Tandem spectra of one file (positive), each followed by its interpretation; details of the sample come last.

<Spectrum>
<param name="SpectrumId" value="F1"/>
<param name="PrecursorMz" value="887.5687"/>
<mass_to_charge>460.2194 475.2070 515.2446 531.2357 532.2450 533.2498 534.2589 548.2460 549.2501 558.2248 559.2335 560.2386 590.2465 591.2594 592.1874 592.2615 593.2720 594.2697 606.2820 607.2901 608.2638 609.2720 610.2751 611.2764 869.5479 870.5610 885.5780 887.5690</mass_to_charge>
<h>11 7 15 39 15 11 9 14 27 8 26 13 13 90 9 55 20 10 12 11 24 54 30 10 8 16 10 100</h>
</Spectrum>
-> Best ion formula, uncertain: C55H75N4O6+. This scan alone may not settle the call. Retention 11.8 min.
Peak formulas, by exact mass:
  460.2194: C27H30N3O4+
  515.2446: C33H31N4O2+
  531.2357: C33H31N4O3+
  533.2498: C30H35N3O6+•
  534.2589: C30H36N3O6+
  549.2501: C33H33N4O4+
  558.2248: C36H32NO5+
  559.2335: C34H31N4O4+
  591.2594: C35H35N4O5+
  593.2720: C35H37N4O5+
  594.2697: C36H38N2O6+•
  606.2820: C38H40NO6+
  607.2901: C36H39N4O5+
  608.2638: C35H36N4O6+•
  609.2720: C35H37N4O6+
  610.2751: C35H38N4O6+•
  870.5610: C55H74N4O5+•
  887.5690: precursor
Chance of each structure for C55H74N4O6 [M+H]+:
  Bacteriochlorophyll B, CC=C1c2cc3[nH]c4c(c3C)C(=O)C(C(=O)OC)c4c3nc(cc4[nH]c(cc(n2)C1C)c(C(C)=O)c4C)C(C)C3CCC(=O)OCC=C(C)CCCC(C)CCCC(C)CCCC(C)C 0.20
  not listed 0.80

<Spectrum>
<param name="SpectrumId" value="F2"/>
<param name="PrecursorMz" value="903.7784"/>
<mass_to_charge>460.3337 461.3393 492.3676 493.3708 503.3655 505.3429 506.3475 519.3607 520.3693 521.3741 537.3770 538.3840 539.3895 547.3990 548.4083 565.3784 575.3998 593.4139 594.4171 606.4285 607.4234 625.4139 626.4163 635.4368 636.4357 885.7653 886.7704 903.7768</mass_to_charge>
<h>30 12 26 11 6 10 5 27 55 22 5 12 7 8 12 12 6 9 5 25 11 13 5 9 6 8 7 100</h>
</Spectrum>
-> Best ion formula, uncertain: C60H103O5+. This scan alone may not settle the call. Some main peaks are unassigned, so the spectrum may be mixed. Retention 12.1 min.

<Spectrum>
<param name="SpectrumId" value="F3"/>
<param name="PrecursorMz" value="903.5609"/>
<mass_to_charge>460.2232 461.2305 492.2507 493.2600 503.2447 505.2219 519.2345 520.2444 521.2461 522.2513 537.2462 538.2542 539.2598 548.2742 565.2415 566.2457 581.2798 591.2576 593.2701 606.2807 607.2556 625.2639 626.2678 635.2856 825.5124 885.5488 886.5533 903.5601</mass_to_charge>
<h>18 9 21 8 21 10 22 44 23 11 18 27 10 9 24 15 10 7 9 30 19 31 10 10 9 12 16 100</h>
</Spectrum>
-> Best ion formula, uncertain: C55H75N4O7+. This spectrum alone may not be enough to confirm it. Retention 12.2 min.
Peak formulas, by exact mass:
  492.2507: C33H34NO3+
  503.2447: C32H31N4O2+
  519.2345: C31H35O7+
  537.2462: C32H33N4O4+
  548.2742: C31H38N3O6+
  565.2415: C33H33N4O5+
  591.2576: C35H35N4O5+
  606.2807: C38H40NO6+
  607.2556: C35H35N4O6+
  625.2639: C35H37N4O7+
  635.2856: C37H39N4O6+
  825.5124: C49H69N4O7+
  885.5488: C55H73N4O6+
  886.5533: C55H74N4O6+•
  903.5601: precursor

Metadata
Organism: Alcyonacea (coral)
Acquired on: maXis 4G
Study design: Extracts of coral samples and some cyanobacterial collections were profiled by LC-MS/MS for a GNPS molecular networking survey.
Preparation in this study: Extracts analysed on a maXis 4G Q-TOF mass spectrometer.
Method: maXis 4G, LC-MS/MS
Material: coral extract
Study: SIO coral
Repository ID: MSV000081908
